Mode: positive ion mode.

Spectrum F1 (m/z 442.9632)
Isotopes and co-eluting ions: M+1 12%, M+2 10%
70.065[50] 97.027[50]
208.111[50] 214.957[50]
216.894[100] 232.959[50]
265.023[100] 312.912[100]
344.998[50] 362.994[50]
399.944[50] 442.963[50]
Likely Uridine 5'-diphosphate, O=c1ccn(C2OC(COP(=O)(O)OP(=O)(O)O)C(O)C2O)c(=O)[nH]1 or a close isomer (C9H14N2O12P2, [M+K]+). Likely class: Pyrimidine nucleotides. Another ion of the same compound would help confirm this. Confidence 0.79. It comes off at 443 s.
Peak formulas, by exact mass: 70.065: C4H8N+; 97.027: C5H5O2+; 216.894: C2KN2O4P2+; 265.023: C7H10N2O7P+; 442.963: C9H14KN2O12P2+ precursor

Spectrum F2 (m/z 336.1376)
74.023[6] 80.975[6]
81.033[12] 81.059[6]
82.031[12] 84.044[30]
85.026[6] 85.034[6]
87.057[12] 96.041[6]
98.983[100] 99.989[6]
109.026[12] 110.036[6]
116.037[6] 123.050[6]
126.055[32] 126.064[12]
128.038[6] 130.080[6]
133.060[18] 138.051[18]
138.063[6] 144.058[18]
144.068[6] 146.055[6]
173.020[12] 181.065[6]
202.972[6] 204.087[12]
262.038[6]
Tentative composition C12H22N3O8+. A better scan would help confirm this. Confidence 0.85. The spectrum may be mixed. It comes off at 443 s.
Peak formulas, by exact mass: 74.023: C2H4NO2+; 81.033: C5H5O+; 84.044: C4H6NO+; 126.055: C6H8NO2+; 133.060: C4H9N2O3+; 146.055: C4H8N3O3+; 173.020: C5H5N2O5+; 204.087: C8H14NO5+

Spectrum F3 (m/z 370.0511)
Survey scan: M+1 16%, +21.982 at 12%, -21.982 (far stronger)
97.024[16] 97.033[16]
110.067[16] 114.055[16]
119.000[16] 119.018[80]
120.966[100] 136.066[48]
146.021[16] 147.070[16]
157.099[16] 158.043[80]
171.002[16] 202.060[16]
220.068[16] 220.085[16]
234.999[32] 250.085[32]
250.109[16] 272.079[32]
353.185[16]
Tentative composition C10H14N5NaO7P+. It comes off at 447 s.

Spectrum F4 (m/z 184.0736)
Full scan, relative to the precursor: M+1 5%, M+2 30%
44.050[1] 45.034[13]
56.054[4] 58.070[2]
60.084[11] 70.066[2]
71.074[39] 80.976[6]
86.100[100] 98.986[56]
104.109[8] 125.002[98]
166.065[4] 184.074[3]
The ion is C5H15NO4P+. A better scan would help confirm this. Much of the strong signal is not assigned to this ion. It comes off at 445 s.

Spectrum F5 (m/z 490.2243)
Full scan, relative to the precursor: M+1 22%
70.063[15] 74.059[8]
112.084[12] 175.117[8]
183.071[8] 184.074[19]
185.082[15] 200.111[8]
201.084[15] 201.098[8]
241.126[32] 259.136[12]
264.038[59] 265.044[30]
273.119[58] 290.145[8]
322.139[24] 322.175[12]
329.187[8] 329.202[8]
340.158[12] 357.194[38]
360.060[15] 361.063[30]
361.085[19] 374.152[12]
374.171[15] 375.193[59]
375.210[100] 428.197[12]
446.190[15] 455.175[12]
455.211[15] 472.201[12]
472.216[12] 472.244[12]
Mass differences fit H2O to 472.216. By mass alone: 74.059 C3H8NO+. It comes off at 446 s.

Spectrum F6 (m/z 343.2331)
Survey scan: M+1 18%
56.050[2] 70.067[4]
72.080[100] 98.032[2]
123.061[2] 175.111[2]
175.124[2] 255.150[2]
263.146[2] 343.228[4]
By mass alone: 72.080 C4H10N+. Ranked ion formulas (unconfirmed): C16H31N4O4+ (66% of fragment height). It comes off at 445 s.

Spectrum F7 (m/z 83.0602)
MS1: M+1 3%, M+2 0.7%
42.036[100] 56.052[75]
Tentative composition C4H7N2+. Possibly formed in the source. Much of the strong signal is not assigned to this ion. It comes off at 446 s.

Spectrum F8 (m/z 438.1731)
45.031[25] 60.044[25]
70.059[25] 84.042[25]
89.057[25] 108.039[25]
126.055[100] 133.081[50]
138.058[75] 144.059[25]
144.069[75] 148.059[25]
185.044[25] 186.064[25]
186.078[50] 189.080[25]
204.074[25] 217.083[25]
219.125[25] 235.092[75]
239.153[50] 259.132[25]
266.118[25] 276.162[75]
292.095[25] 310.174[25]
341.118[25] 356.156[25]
Mass differences fit C8H13NO5 to 235.092. By mass alone: 60.044 C2H6NO+. The spectrum may be mixed. It comes off at 448 s.

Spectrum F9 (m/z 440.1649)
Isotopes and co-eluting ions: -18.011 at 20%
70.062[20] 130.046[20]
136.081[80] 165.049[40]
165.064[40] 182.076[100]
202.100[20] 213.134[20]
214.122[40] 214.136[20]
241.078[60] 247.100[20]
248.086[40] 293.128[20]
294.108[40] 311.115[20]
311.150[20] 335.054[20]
Likely formula C19H25N3O9 ([M+H]+, ion C19H26N3O9+). A better scan would help confirm this. Confidence 0.72. It comes off at 443 s.
Candidates for C19H25N3O9 [M+H]+, with the chance of each: Glu-Glu-Tyr, NC(CCC(=O)O)C(=O)NC(CCC(=O)O)C(=O)NC(Cc1ccc(O)cc1)C(=O)O, p=10%; NC(CCC(=O)NC(CCC(=O)O)C(=O)NC(Cc1ccc(O)cc1)C(=O)O)C(=O)O (in silico), p=4%; NC(CCC(=O)NC(CCC(=O)NC(Cc1ccc(O)cc1)C(=O)O)C(=O)O)C(=O)O (in silico), p=3%; not listed, p=83%
Peak formulas, by exact mass: 165.049: C4H9N2O5+; 182.076: C4H12N3O5+; 214.122: C14H16NO+; 248.086: C8H14N3O6+; 293.128: C18H17N2O2+; 294.108: C13H16N3O5+; 311.150: C16H23O6+

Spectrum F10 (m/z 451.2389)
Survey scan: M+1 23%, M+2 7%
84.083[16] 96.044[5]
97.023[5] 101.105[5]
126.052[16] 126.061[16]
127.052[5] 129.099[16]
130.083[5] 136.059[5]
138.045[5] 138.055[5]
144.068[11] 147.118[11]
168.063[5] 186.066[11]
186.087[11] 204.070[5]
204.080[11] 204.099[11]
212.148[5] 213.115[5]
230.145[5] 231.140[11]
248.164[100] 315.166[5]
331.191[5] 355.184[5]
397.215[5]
Tentative composition C18H35N4O9+. Confidence 0.55. It comes off at 446 s.
Peak formulas, by exact mass: 96.044: C5H6NO+; 136.059: C4H10NO4+; 138.055: C7H8NO2+; 186.066: C10H8N3O+; 186.087: C7H12N3O3+; 204.080: C15H10N+; 204.099: C7H14N3O4+; 248.164: C15H22NO2+; 397.215: C16H33N2O9+ (C2H2N2 lost)

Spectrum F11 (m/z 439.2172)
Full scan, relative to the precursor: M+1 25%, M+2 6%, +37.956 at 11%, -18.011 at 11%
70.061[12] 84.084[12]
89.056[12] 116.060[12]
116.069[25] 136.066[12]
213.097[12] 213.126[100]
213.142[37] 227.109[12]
Likely formula C20H30N4O7 ([M+H]+, ion C20H31N4O7+). A better scan would help confirm this. Confidence 0.78. It comes off at 443 s.
Candidates for C20H30N4O7 [M+H]+, with the chance of each: O=C(O)CCC(NC(=O)C1CCCN1)C(=O)N1CCCC1C(=O)N1CCCC1C(=O)O (in silico), p=8%; NC(CCC(=O)O)C(=O)N1CCCC1C(=O)N1CCCC1C(=O)N1CCCC1C(=O)O (in silico), p=6%; not listed, p=86%

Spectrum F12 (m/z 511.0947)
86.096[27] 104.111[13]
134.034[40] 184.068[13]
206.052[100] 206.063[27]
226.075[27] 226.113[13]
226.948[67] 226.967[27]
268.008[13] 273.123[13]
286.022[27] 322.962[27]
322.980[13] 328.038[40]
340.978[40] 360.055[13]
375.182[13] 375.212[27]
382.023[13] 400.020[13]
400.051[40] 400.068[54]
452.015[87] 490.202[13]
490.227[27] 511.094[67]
[M+Na]+ of C14H26N4O11P2, probably Citicoline, C[N+](C)(C)CCOP(=O)(O)OP(=O)([O-])OCC1OC(n2ccc(N)nc2=O)C(O)C1O. Likely class: Pyrimidine nucleotides. Confidence 0.82. It comes off at 446 s.
Candidates for C14H26N4O11P2 [M+Na]+, with the chance of each: Citicoline, C[N+](C)(C)CCOP(=O)(O)OP(=O)([O-])OCC1OC(n2ccc(N)nc2=O)C(O)C1O, p=82%; not listed, p=18%
Peak formulas, by exact mass: 86.096: C5H12N+; 184.068: C5H11N3NaO3+; 206.063: C5H13NNaO6+; 400.020: C11H16NO11P2+; 400.068: C11H20N3O9P2+; 511.094: C14H26N4NaO11P2+ precursor

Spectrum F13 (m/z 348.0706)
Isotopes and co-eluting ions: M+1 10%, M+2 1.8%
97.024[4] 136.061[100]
[M+H]+ of C10H14N5O7P; a weak lead is adenosine 5'-monophosphate, Nc1ncnc2c1ncn2C1OC(COP(=O)(O)O)C(O)C1O or something close to it. Confidence 0.61. It comes off at 446 s.
Candidates for C10H14N5O7P [M+H]+, with the chance of each: adenosine 5'-monophosphate, Nc1ncnc2c1ncn2C1OC(COP(=O)(O)O)C(O)C1O, p=48%; not listed, p=52%

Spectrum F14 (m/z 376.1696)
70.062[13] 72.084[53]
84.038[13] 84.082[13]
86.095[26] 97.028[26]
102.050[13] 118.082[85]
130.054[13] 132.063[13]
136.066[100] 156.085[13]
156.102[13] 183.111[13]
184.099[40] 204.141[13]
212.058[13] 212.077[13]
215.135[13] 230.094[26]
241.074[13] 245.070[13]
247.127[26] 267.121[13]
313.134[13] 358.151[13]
Tentative composition C15H26N3O8+. A better scan would help confirm this. Much of the strong signal is not assigned to this ion. It comes off at 446 s.

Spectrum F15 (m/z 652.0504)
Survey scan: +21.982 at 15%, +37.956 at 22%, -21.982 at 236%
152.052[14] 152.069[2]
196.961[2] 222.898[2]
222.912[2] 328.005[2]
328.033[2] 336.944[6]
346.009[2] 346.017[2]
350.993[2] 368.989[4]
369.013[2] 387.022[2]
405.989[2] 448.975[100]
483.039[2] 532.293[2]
Likely inorganic or metal-containing ion. Confidence 0.80. It comes off at 446 s.

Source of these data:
Species: Homo sapiens
MS platform: ABI Sciex 6600 TripleTOF
This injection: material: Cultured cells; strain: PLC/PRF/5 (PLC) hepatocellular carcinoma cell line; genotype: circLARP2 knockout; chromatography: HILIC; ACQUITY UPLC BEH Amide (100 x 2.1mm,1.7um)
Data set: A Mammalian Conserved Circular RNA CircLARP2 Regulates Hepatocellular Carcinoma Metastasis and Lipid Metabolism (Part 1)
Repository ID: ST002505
